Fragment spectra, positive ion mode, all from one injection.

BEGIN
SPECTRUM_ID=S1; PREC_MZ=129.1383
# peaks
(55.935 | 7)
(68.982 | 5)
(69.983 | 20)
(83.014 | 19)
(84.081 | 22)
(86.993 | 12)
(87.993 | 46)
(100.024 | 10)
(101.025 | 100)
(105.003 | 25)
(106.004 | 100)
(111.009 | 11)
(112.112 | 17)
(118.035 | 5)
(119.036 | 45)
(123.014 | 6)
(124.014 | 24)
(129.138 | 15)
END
Composition C7H17N2+; not identified further. A better scan would help confirm this. Much of the strong signal is not assigned to this ion. tR 79 s.

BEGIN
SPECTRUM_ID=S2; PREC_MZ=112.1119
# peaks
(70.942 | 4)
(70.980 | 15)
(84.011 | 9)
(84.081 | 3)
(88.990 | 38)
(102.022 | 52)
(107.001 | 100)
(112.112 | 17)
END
Composition C7H14N+; not identified further. A better scan would help confirm this. Much of the strong signal is not assigned to this ion. tR 80 s.

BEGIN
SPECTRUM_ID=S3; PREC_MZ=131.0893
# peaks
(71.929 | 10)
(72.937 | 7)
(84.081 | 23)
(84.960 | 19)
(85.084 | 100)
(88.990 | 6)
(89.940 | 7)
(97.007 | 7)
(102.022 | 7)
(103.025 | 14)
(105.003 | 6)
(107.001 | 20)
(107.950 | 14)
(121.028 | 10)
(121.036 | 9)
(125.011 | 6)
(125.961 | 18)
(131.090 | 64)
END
Composition C6H12NO2+; not identified further. The selected precursor is its M+1 isotope peak. tR 80 s.

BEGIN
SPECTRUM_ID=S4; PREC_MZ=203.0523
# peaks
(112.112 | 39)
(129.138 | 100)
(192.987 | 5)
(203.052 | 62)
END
Composition C6H12NaO6+; not identified further. This ion alone may not settle the call. Much of the strong signal is not assigned to this ion. tR 82 s.

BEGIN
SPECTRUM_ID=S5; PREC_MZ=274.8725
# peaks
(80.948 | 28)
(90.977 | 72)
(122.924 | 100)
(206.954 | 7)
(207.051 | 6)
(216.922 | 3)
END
Likely inorganic or metal-containing ion. tR 86 s.

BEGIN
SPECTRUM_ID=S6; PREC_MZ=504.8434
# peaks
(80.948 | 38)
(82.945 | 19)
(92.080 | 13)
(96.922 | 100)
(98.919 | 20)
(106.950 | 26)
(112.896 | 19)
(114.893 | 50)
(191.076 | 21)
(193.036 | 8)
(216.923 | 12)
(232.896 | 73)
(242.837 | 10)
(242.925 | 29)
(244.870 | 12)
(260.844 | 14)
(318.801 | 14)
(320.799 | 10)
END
Likely inorganic or metal-containing ion. tR 87 s.

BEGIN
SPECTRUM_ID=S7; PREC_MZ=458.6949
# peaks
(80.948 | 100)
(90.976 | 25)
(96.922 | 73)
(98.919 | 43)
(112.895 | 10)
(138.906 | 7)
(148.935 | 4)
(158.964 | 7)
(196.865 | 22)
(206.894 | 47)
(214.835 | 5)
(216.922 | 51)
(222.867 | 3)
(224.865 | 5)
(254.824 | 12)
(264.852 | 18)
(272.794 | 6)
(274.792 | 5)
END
Likely inorganic or metal-containing ion. tR 90 s.

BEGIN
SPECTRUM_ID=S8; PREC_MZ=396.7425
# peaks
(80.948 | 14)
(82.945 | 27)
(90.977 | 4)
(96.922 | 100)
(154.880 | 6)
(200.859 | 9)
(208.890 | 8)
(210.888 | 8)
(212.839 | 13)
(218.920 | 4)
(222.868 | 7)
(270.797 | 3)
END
Likely inorganic or metal-containing ion. tR 90 s.

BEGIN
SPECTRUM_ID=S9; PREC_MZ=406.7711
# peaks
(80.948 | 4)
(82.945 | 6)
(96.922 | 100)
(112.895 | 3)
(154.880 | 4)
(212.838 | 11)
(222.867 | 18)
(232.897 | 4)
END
Likely inorganic or metal-containing ion. tR 91 s.

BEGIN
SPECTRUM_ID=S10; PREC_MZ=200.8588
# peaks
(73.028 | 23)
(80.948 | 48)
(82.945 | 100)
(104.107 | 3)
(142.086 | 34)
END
Not annotated. tR 91 s.

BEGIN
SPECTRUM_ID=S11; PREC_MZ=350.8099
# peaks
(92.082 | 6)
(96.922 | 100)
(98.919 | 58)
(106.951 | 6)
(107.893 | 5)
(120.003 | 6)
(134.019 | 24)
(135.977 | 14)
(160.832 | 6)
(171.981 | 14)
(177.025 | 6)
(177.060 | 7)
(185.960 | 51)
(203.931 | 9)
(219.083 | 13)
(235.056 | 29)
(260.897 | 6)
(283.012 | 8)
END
Likely inorganic or metal-containing ion. tR 92 s.

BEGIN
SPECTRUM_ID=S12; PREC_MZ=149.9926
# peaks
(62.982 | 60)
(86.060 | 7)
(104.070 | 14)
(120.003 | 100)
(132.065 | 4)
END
No annotation. tR 93 s.

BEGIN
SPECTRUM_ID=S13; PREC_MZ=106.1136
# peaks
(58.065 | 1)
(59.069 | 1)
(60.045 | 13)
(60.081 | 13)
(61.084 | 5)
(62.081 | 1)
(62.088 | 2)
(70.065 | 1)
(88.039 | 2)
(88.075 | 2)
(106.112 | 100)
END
Not annotated. tR 95 s.

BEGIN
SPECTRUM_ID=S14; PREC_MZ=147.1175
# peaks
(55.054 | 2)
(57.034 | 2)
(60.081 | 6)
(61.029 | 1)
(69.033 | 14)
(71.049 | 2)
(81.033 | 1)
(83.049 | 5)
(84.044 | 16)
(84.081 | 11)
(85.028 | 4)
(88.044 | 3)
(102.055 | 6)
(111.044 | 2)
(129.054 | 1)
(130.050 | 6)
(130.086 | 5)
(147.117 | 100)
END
Losses from the precursor: C3H9N to 88.044. Low-mass fragments fit 55.054 C4H7+. tR 96 s.

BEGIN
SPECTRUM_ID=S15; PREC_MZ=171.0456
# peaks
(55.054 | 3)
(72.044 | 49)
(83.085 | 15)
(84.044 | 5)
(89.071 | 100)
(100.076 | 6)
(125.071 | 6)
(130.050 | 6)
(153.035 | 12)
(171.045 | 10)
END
Composition C5H9NNaO4+; not identified further. The selected precursor is its M+1 isotope peak. tR 99 s.

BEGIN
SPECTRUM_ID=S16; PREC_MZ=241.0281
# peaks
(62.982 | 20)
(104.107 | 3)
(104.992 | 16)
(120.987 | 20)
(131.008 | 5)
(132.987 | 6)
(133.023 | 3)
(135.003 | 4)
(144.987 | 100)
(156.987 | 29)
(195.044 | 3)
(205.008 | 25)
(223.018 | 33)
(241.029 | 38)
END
Losses from the precursor: H2O to 223.018, 2 H2O to 205.008. tR 99 s.

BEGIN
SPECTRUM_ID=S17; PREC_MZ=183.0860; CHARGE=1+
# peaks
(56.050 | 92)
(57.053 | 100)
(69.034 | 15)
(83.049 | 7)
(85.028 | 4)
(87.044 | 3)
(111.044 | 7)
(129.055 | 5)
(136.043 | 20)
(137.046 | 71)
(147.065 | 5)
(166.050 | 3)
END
Composition C6H15O6+; not identified further. Much of the strong signal is not assigned to this ion. tR 102 s.

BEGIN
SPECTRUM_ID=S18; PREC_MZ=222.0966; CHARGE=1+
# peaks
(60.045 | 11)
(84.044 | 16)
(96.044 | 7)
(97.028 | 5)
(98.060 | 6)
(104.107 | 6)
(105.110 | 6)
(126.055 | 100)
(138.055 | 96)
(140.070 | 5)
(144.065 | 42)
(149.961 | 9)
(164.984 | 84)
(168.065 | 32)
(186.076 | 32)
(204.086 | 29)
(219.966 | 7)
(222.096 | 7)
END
Likely N-acetylglucosamine, CC(=O)NC1C(O)OC(CO)C(O)C1O or a close isomer (C8H15NO6, [M+H]+). Class: Organooxygen compounds. tR 103 s.
Fragment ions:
  60.045 = C2H6NO+
  84.044 = C4H6NO+
  96.044 = C5H6NO+
  97.028 = C5H5O2+
  98.060 = C5H8NO+
  104.107 = C5H14NO+
  126.055 = C6H8NO2+
  138.055 = C7H8NO2+
  140.070 = C7H10NO2+
  144.065 = C6H10NO3+
  168.065 = C8H10NO3+
  186.076 = C8H12NO4+
  204.086 = C8H14NO5+
  222.096 = precursor

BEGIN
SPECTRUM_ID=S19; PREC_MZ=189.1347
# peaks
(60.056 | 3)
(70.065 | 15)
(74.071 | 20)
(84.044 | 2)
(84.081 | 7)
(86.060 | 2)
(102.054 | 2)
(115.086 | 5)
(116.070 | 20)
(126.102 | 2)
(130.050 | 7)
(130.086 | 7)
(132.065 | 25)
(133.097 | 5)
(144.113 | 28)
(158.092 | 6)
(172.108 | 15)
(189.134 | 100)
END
Tentatively Targinine, CNC(=N)NCCCC(N)C(=O)O (C7H16N4O2, [M+H]+). Class: Carboxylic acids and derivatives. tR 104 s.
Candidates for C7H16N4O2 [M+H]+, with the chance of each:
  Targinine, CNC(=N)NCCCC(N)C(=O)O (65%)
  N(5)-methyl-arginine, CN(CCCC(N)C(=O)O)C(=N)N (6%)
  other (29%)
Fragment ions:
  70.065 = C4H8N+
  84.044 = C4H6NO+
  84.081 = C5H10N+
  86.060 = C4H8NO+
  102.054 = C4H8NO2+
  115.086 = C5H11N2O+
  116.070 = C5H10NO2+
  126.102 = C6H12N3+
  130.086 = C6H12NO2+
  133.097 = C5H13N2O2+
  144.113 = C6H14N3O+
  158.092 = C6H12N3O2+
  172.108 = C7H14N3O2+
  189.134 = precursor

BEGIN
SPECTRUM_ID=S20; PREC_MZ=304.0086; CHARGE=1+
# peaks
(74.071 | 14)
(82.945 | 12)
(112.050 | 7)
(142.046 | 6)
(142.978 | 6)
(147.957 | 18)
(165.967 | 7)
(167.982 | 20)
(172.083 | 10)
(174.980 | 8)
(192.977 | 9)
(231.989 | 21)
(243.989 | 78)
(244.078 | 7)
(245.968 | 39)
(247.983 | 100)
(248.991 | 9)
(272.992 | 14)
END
Likely inorganic or metal-containing ion. tR 105 s.

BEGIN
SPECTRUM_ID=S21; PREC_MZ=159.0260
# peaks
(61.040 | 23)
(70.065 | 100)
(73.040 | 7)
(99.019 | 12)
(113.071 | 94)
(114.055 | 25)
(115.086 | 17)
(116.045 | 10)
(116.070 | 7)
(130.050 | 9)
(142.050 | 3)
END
Low-mass fragments fit 99.019 C3H3N2O2+. tR 105 s.

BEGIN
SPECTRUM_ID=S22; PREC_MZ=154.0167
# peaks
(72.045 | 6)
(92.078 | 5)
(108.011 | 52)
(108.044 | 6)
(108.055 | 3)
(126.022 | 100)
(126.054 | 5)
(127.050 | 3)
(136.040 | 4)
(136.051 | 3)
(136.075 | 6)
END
C3H8NO4S+; most likely C3H7NO4S as [M+H]+. No structure assigned. tR 106 s.
Candidates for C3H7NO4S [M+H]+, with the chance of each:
  2-formamidoethanesulfonic acid, O=CNCCS(=O)(=O)O (in silico) (22%)
  other (78%)
Fragment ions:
  72.045 = C3H6NO+
  108.011 = C2H6NO2S+
  126.022 = C2H8NO3S+

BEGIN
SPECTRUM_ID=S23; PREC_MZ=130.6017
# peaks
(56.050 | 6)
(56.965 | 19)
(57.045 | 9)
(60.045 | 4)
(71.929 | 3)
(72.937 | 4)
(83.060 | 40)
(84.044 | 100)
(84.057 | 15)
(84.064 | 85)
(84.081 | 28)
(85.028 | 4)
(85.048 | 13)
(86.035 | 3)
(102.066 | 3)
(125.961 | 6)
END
No annotation. tR 107 s.

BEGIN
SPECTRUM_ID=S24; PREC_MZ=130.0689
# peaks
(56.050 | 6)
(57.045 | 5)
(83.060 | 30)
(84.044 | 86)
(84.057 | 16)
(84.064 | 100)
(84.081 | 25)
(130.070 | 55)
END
Composition C5H9N2O2+; not identified further. The selected precursor is its M+1 isotope peak. tR 108 s.

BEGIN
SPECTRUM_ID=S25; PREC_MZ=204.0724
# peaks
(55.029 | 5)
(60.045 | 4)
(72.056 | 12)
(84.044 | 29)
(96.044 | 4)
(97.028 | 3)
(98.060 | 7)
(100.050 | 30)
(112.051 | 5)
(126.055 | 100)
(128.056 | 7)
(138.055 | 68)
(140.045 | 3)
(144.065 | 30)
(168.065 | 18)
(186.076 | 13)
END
Low-mass fragments fit 144.065 C6H10NO3+, 138.055 C7H8NO2+, 126.055 C6H8NO2+, 100.050 C3H6N3O+, 98.060 C5H8NO+, 84.044 C4H6NO+, 72.056 C2H6N3+. tR 108 s.

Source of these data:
Organism: Homo sapiens
Sample metadata: material: cord serum; method: LC-MS/MS positive, data-dependent MS2 setting IE2
Data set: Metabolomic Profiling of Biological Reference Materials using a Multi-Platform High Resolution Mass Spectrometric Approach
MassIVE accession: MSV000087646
